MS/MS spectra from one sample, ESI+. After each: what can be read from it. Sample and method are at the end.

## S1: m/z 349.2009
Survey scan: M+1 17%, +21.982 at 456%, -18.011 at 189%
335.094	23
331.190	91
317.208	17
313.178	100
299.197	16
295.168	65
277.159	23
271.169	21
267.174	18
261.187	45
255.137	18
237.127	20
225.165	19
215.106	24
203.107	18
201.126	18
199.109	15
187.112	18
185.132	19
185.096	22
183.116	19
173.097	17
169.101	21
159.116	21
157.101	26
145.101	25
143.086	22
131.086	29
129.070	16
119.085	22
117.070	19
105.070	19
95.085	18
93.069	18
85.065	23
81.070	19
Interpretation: Composition C20H29O5+; not identified further. Retention 10.3 min. CE 32.
Annotated peaks: 331.190 = C20H27O4+; 295.168 = C20H23O2+; 277.159 = C20H21O+; 271.169 = C18H23O2+; 267.174 = C19H23O+; 237.127 = C17H17O+; 203.107 = C13H15O2+; 187.112 = C13H15O+; 185.132 = C14H17+; 185.096 = C13H13O+; 183.116 = C14H15+; 173.097 = C12H13O+; 169.101 = C13H13+; 157.101 = C12H13+; 145.101 = C11H13+; 143.086 = C11H11+; 131.086 = C10H11+; 129.070 = C10H9+; 119.085 = C9H11+; 117.070 = C9H9+; 105.070 = C8H9+; 95.085 = C7H11+; 93.069 = C7H9+; 85.065 = C5H9O+; 81.070 = C6H9+

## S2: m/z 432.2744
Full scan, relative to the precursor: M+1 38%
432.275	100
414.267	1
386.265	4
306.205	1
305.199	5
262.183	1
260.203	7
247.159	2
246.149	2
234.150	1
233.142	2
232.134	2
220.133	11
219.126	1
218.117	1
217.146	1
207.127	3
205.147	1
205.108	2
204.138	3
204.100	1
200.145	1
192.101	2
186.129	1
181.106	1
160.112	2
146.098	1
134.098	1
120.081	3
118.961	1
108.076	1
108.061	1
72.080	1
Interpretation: Ion formula probably C25H38NO5+. Retention 10.3 min. CE 32.
Annotated peaks: 432.275 = C25H38NO5+ (precursor); 305.199 = C18H27NO3+•; 246.149 = C15H20NO2+; 234.150 = C14H20NO2+; 233.142 = C14H19NO2+•; 232.134 = C14H18NO2+; 220.133 = C13H18NO2+; 218.117 = C13H16NO2+; 205.108 = C9H17O5+; 204.138 = C13H18NO+; 192.101 = C11H14NO2+; 160.112 = C11H14N+; 146.098 = C10H12N+; 120.081 = C8H10N+; 72.080 = C4H10N+

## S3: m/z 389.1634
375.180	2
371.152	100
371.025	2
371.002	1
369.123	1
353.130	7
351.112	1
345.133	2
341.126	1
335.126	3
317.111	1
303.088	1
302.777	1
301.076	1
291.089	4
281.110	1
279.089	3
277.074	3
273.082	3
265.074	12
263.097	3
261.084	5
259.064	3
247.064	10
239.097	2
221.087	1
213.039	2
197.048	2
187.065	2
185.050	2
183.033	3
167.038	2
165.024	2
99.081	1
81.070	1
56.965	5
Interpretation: Reads as metal adduct ion. The spectrum may be mixed. Retention 10.3 min. CE 32.

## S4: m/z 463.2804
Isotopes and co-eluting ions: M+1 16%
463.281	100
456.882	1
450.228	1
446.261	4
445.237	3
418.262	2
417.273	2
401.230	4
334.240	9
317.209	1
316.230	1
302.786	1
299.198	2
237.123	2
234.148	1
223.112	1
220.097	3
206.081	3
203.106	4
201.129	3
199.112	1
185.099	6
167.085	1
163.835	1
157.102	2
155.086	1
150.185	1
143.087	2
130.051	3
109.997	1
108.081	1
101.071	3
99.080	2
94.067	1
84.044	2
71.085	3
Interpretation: Ion formula probably C25H39N2O6+. Another ion of the same compound would help confirm this. Retention 10.3 min. CE 32.
Annotated peaks: 463.281 = C25H39N2O6+ (precursor); 334.240 = C23H30N2+•; 317.209 = C15H29N2O5+; 237.123 = C12H17N2O3+; 234.148 = C14H20NO2+; 223.112 = C16H15O+; 220.097 = C12H14NO3+; 206.081 = C11H12NO3+; 203.106 = C13H15O2+; 199.112 = C14H15O+; 167.085 = C13H11+; 157.102 = C12H13+; 155.086 = C12H11+; 130.051 = C5H8NO3+; 108.081 = C7H10N+; 101.071 = C4H9N2O+; 99.080 = C6H11O+; 84.044 = C4H6NO+; 71.085 = C5H11+

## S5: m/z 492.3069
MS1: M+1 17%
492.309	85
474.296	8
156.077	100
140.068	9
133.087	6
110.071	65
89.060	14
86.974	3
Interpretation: Likely formula C26H41N3O6 ([M+H]+, ion C26H42N3O6+). Retention 10.3 min. CE 32.
Chance of each structure for C26H41N3O6 [M+H]+: CCCCCC(O)C=CC1C(O)CC(=O)C1CCCCCCC(=O)NC(Cc1cnc[nH]1)C(=O)O (in silico), p=0.17; something else, p=0.83
Annotated peaks: 492.309 = C26H42N3O6+ (precursor); 474.296 = C26H40N3O5+; 156.077 = C6H10N3O2+; 110.071 = C5H8N3+

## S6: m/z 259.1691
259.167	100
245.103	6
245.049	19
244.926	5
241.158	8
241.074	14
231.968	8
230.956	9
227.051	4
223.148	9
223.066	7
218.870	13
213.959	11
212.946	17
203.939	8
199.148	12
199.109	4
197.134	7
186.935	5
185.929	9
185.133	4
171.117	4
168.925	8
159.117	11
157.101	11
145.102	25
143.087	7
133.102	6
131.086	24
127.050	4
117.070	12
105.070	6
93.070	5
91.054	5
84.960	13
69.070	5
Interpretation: Ion formula probably C17H23O2+. The spectrum may be mixed. Retention 10.3 min. CE 32.

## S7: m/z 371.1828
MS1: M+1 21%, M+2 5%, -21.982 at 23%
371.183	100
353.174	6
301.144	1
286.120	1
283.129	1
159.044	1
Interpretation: Likely formula C20H28O5 ([M+Na]+, ion C20H28NaO5+). Retention 10.3 min. CE 32.
Chance of each structure for C20H28O5 [M+Na]+: Isocohumulone, CC(C)=CCC(=O)C1(O)C(O)=C(C(=O)C(C)C)C(=O)C1CC=C(C)C, p=0.10; something else, p=0.90
Annotated peaks: 371.183 = C20H28NaO5+ (precursor); 353.174 = C20H26NaO4+; 301.144 = C18H21O4+; 159.044 = C10H7O2+

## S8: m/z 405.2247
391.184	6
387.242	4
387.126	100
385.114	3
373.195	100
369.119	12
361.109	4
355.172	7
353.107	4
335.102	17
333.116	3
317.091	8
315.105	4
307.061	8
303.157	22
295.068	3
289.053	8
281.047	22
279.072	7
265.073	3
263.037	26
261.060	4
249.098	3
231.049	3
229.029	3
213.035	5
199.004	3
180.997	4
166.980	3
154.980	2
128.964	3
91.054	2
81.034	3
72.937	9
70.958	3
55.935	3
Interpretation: Composition C21H34NaO6+; not identified further. A better scan would help confirm this. The spectrum may be mixed. Retention 10.3 min. CE 32.

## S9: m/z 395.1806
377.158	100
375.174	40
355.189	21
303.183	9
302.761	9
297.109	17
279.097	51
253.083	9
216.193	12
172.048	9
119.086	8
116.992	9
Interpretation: Losses from the precursor: HF to 375.174. Fragments with one fitting formula: 119.086 C9H11+. The spectrum may be mixed. Retention 10.3 min. CE 32.

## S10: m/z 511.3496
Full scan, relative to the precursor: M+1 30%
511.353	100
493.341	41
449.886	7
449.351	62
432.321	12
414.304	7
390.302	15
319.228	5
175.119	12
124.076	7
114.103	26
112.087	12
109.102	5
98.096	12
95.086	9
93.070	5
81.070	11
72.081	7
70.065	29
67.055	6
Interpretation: Fragments with one fitting formula: 124.076 C7H10NO+, 114.103 C5H12N3+, 112.087 C5H10N3+, 109.102 C8H13+, 98.096 C6H12N+, 95.086 C7H11+, 93.070 C7H9+, 81.070 C6H9+, 72.081 C4H10N+, 70.065 C4H8N+, 67.055 C5H7+. Possible markers: 70.065 (proline immonium). Retention 10.3 min. CE 32.

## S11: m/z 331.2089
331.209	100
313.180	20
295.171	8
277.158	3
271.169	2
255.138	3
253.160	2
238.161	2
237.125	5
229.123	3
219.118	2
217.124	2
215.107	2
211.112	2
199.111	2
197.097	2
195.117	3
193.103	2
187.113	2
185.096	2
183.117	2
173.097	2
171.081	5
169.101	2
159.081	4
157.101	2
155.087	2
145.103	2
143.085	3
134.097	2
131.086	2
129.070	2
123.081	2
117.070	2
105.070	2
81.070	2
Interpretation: Likely calcium adduct ion: CaC15H35N2OS+. The spectrum may be mixed. Retention 10.3 min. CE 32.

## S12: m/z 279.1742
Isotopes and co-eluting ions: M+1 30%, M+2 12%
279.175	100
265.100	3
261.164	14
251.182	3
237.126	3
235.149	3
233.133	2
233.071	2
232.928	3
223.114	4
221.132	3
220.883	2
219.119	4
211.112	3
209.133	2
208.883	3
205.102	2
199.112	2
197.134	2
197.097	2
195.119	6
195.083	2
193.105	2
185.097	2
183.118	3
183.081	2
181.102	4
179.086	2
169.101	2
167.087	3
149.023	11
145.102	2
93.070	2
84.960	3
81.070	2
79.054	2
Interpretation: Composition C20H23O+; not identified further. Another ion of the same compound would help confirm this. Retention 10.3 min. CE 32.

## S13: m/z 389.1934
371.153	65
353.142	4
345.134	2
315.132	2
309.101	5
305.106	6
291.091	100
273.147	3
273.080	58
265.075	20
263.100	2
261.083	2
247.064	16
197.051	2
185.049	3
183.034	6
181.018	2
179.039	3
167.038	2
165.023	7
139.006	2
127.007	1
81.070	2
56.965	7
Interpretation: Ion formula probably C20H30NaO6+. A better scan would help confirm this. The spectrum may be mixed. Retention 10.3 min. CE 32.

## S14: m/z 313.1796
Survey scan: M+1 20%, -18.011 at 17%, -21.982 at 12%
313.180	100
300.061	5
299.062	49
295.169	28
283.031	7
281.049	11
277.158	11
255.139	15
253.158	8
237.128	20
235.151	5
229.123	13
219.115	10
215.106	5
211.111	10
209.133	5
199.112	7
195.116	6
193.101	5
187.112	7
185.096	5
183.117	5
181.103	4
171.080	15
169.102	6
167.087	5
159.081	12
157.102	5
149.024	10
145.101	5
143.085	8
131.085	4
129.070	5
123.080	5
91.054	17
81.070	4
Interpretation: Losses from the precursor: H2O to 295.169, 2 H2O to 277.158, C2H4O2 to 253.158. Fragments with one fitting formula: 169.102 C13H13+, 157.102 C12H13+, 145.101 C11H13+, 143.085 C11H11+, 131.085 C10H11+, 129.070 C10H9+, 123.080 C8H11O+, 91.054 C7H7+, 81.070 C6H9+. Possible markers: 91.054 (benzyl or tropylium). Retention 10.3 min. CE 32.

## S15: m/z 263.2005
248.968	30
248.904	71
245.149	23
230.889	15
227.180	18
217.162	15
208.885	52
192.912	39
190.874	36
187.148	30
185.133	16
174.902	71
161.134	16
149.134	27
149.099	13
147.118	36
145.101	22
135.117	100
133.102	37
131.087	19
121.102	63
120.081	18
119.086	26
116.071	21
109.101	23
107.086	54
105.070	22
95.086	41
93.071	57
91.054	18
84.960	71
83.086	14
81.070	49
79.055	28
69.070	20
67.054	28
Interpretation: Fragments with one fitting formula: 145.101 C11H13+, 135.117 C10H15+, 121.102 C9H13+, 119.086 C9H11+, 109.101 C8H13+, 107.086 C8H11+, 105.070 C8H9+, 95.086 C7H11+, 91.054 C7H7+, 83.086 C6H11+, 81.070 C6H9+, 79.055 C6H7+, 69.070 C5H9+, 67.054 C5H7+. Possible markers: 91.054 (benzyl or tropylium). The spectrum may be mixed. Retention 10.3 min. CE 32.

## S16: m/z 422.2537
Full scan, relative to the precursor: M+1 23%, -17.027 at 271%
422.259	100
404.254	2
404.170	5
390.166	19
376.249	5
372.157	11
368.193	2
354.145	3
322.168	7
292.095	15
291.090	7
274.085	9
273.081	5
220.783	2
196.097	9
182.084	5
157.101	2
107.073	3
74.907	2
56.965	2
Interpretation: Losses from the precursor: CH2O2 to 376.249. Fragments with one fitting formula: 157.101 C12H13+. Retention 10.3 min. CE 32.

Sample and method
Acquired on: Thermo Q Exactive HF-X Orbitrap
Run type: pooled QC
Sample: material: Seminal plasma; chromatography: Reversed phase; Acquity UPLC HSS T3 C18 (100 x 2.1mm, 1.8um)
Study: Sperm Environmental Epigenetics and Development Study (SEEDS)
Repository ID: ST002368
